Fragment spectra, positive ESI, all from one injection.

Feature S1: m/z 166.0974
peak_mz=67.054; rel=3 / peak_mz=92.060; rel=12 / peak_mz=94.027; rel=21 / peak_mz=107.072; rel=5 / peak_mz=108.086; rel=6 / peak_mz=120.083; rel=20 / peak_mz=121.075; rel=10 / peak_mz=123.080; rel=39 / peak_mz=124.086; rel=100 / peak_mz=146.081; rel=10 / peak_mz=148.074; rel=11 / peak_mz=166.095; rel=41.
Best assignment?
Ion C8H12N3O+, likely [M+H]+ of C8H11N3O; structure open. RT = 20.9 min

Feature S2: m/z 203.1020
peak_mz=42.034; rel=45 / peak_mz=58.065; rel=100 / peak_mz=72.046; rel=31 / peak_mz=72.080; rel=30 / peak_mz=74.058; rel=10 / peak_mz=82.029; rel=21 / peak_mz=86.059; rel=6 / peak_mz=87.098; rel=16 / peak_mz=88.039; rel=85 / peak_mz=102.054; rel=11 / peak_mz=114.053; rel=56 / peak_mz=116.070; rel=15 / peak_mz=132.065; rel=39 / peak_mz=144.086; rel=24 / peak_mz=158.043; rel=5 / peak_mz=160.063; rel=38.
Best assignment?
Best ion formula, uncertain: C8H15N2O4+. Confidence 0.82. RT = 14.2 min.
Peak assignments: 42.034: C2H4N+ (loss of C6H11NO4); 58.065: C3H8N+ (loss of C5H7NO4); 72.080: C4H10N+ (loss of C4H5NO4); 82.029: C4H4NO+ (loss of C4H11NO3); 86.059: C4H8NO+ (loss of C4H7NO3); 88.039: C3H6NO2+ (loss of C5H9NO2); 102.054: C4H8NO2+ (loss of C4H7NO2); 116.070: C5H10NO2+ (loss of C3H5NO2); 132.065: C5H10NO3+ (loss of C3H5NO)
Possible structures for C8H14N2O4 [M+H]+ (probability): H-Ala-Hyp-OH, CC(N)C(=O)N1CC(O)CC1C(=O)O: 15%; 1,7-dioxa-4,10-diazacyclododecane-3,11-dione, O=C1COCC(=O)NCCOCCN1: 4%; something else: 81%

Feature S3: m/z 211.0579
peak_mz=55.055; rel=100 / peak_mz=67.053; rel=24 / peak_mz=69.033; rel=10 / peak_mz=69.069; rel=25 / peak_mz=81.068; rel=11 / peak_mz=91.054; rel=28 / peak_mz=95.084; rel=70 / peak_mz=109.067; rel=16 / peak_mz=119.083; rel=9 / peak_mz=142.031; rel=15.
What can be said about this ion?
Best ion formula, uncertain: C8H12NaO5+. Confidence 0.80. RT = 14.2 min.
Peak assignments: 55.055: C4H7+ (loss of C4H5NaO5); 69.033: C4H5O+ (loss of C4H7NaO4); 69.069: C5H9+ (loss of C3H3NaO5); 91.054: C7H7+ (loss of CH5NaO5)

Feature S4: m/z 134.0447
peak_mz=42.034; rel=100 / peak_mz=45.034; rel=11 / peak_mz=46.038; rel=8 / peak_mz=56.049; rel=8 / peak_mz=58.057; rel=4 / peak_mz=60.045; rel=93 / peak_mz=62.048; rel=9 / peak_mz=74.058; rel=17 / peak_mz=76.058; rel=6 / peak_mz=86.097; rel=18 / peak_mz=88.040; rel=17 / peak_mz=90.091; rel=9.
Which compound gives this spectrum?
Likely Iminodiacetic acid, O=C(O)CNCC(=O)O (C4H7NO4, [M+H]+). Confidence 0.74. RT = 14.0 min.
Peak assignments: 42.034: C2H4N+ (loss of C2H4O4); 45.034: C2H5O+ (loss of C2H3NO3); 56.049: C3H6N+ (loss of CH2O4); 60.045: C2H6NO+ (loss of C2H2O3); 88.040: C3H6NO2+ (loss of CH2O2)
Possible structures for C4H7NO4 [M+H]+ (probability): Iminodiacetic acid, O=C(O)CNCC(=O)O: 74%; something else: 26%

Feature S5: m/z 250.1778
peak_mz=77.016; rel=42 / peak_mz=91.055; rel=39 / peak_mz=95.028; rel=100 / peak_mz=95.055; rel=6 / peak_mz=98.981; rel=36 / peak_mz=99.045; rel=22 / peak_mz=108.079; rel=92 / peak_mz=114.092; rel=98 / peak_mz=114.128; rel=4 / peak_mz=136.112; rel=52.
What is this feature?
Ion formula C13H25NNaO2+; adduct and structure open. Another ion of the same compound would help confirm this. Confidence 0.97. RT = 18.8 min.
Peak assignments: 91.055: C7H7+ (loss of C6H18NNaO2); 99.045: C5H7O2+ (loss of C8H18NNa); 108.079: C5H11NNa+ (loss of C8H14O2); 114.092: C6H12NO+ (loss of C7H13NaO); 114.128: C7H16N+ (loss of C6H9NaO2); 136.112: C9H14N+ (loss of C4H11NaO2)

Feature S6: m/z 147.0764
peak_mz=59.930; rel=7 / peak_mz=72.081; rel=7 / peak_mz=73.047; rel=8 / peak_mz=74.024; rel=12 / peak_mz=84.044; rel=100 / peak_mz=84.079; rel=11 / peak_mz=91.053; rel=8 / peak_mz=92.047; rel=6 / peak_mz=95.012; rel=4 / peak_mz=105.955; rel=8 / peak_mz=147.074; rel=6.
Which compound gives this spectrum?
Tentatively Glutamine, NC(=O)CCC(N)C(=O)O (C5H10N2O3, [M+H]+). Confidence 0.52. RT = 13.7 min.
Peak assignments: 72.081: C4H10N+ (loss of CHNO3); 74.024: C2H4NO2+ (loss of C3H7NO); 84.044: C4H6NO+ (loss of CH5NO2)
Possible structures for C5H10N2O3 [M+H]+ (probability): Glutamine, NC(=O)CCC(N)C(=O)O: 52%; something else: 48%

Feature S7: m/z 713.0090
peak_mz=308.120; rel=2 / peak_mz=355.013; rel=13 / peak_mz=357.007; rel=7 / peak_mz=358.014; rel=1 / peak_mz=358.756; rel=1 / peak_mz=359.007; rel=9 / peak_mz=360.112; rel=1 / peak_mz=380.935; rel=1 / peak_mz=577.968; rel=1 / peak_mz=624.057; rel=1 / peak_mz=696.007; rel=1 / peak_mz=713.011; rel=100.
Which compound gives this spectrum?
The ion at 357.007 would be the monomer if this is a proton-bound dimer. Tentative formulas, best first: C24H18NaO24+ 0.08. RT = 13.7 min

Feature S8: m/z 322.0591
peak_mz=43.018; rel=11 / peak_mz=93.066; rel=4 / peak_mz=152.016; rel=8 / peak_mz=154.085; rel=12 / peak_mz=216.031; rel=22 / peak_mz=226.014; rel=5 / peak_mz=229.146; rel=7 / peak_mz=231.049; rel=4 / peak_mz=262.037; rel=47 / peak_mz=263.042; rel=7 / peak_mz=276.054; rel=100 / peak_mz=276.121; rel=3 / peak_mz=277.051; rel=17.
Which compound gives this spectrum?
Losses from the precursor: CH2O2 to 276.054, C2H4O2 to 262.037. Low-mass fragments fit 43.018 C2H3O+. Tentative formulas, best first: C14H13ClN3O4+ 0.29. RT = 13.9 min

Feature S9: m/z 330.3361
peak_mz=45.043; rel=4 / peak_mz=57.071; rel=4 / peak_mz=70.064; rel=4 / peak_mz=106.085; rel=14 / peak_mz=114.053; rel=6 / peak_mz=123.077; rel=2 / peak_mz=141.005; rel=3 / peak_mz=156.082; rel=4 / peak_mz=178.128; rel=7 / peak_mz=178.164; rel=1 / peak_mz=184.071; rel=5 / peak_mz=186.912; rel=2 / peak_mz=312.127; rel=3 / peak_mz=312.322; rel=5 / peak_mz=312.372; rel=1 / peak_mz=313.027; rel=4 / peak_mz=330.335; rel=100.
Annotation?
Low-mass fragments fit 106.085 C4H12NO2+, 70.064 C4H8N+. RT = 19.3 min

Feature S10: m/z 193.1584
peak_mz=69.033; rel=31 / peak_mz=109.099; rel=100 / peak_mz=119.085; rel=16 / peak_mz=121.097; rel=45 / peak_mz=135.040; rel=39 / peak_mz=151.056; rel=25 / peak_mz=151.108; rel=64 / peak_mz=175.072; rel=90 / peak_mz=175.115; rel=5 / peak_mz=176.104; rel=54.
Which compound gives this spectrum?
Ion C13H21O+, likely [M+H]+ of C13H20O; structure open. Much of the strong signal is not assigned to this ion. RT = 20.6 min

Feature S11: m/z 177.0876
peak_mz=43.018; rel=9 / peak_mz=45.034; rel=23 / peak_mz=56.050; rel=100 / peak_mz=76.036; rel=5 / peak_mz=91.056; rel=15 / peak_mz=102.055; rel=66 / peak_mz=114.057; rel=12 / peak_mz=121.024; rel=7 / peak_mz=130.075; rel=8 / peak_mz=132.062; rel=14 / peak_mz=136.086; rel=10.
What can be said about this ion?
Ion C6H13N2O4+, likely [M+H]+ of C6H12N2O4; structure open. Confidence 0.81. RT = 14.1 min.
Peak assignments: 43.018: C2H3O+ (loss of C4H10N2O3); 45.034: C2H5O+ (loss of C4H8N2O3); 56.050: C3H6N+ (loss of C3H7NO4); 102.055: C4H8NO2+ (loss of C2H5NO2); 121.024: C2H5N2O4+ (loss of C4H8)
Possible structures for C6H12N2O4 [M+H]+ (probability): Ethylenediaminediacetic acid, O=C(O)CNCCNCC(=O)O: 23%; something else: 77%

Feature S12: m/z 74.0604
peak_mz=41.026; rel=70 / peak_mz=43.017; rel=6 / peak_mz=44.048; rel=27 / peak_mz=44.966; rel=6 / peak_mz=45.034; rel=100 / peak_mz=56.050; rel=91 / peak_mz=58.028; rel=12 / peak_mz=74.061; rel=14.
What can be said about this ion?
Ion C3H8NO+, likely [M+H]+ of C3H7NO; structure open. Confidence 0.98. RT = 14.0 min.
Peak assignments: 43.017: C2H3O+ (loss of CH5N); 44.048: C2H6N+ (loss of CH2O); 45.034: C2H5O+ (loss of CH3N); 56.050: C3H6N+ (loss of H2O); 58.028: C2H4NO+ (loss of CH4); 74.061: C3H8NO+ (precursor)

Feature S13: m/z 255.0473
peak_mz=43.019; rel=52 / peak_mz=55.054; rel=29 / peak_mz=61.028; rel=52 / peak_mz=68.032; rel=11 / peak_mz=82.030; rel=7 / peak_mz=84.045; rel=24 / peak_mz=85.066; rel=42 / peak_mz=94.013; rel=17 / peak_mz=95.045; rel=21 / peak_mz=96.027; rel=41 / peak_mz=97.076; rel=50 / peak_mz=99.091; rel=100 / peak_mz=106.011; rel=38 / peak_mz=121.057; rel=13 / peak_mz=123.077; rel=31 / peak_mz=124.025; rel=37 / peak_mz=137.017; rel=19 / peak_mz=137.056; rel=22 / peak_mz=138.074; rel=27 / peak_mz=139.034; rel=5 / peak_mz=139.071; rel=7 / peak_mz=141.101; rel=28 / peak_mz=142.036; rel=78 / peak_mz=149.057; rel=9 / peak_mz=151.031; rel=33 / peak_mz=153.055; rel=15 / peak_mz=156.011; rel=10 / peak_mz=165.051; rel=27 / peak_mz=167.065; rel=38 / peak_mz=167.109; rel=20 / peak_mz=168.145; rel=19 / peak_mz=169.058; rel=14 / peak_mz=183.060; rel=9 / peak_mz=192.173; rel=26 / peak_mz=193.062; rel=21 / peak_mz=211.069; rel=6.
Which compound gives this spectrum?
Low-mass fragments fit 85.066 C5H9O+, 84.045 C4H6NO+, 61.028 C2H5O2+, 55.054 C4H7+, 43.019 C2H3O+. RT = 14.1 min

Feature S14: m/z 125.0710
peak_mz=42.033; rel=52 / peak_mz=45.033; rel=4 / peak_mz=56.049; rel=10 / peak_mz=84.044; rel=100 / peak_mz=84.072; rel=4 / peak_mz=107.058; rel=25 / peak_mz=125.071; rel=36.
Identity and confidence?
Best ion formula, uncertain: C6H9N2O+. The call may need more than this one scan. Confidence 0.67. RT = 14.7 min.
Peak assignments: 42.033: C2H4N+ (loss of C4H5NO); 56.049: C3H6N+ (loss of C3H3NO); 84.044: C4H6NO+ (loss of C2H3N); 125.071: C6H9N2O+ (precursor)

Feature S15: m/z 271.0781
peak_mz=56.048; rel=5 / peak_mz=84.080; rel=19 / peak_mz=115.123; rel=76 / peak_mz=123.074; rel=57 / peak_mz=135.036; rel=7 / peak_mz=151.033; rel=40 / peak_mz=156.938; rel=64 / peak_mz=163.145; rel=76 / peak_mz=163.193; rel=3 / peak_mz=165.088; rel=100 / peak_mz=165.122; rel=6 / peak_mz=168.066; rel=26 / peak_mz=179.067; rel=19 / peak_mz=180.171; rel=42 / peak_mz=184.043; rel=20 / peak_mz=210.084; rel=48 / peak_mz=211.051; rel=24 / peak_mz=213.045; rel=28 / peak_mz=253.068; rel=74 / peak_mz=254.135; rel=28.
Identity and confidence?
Losses from the precursor: H2O to 253.068. Low-mass fragments fit 84.080 C5H10N+. RT = 14.2 min

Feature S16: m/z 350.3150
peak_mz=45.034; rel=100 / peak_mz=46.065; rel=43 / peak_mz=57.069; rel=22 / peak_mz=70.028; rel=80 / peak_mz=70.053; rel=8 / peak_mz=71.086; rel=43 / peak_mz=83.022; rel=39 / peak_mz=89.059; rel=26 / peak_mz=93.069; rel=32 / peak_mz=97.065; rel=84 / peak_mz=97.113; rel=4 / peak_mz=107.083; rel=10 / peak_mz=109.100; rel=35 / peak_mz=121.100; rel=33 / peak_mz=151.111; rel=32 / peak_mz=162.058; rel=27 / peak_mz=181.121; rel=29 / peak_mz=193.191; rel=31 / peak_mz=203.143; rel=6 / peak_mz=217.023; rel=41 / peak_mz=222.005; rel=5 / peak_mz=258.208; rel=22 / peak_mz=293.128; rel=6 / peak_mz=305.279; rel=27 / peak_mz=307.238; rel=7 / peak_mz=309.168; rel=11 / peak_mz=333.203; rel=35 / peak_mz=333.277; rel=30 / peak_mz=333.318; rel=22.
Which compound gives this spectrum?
Low-mass fragments fit 89.059 C4H9O2+, 71.086 C5H11+, 70.028 C3H4NO+, 57.069 C4H9+, 46.065 C2H8N+, 45.034 C2H5O+. RT = 20.7 min

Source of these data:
Sample origin: Homo sapiens
Mass spectrometer: 6545 Q-TOF LC/MS
This injection: dose: 2 uL injection
Title: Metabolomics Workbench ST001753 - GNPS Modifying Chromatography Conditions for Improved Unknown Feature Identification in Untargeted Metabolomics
Tags: GNPS
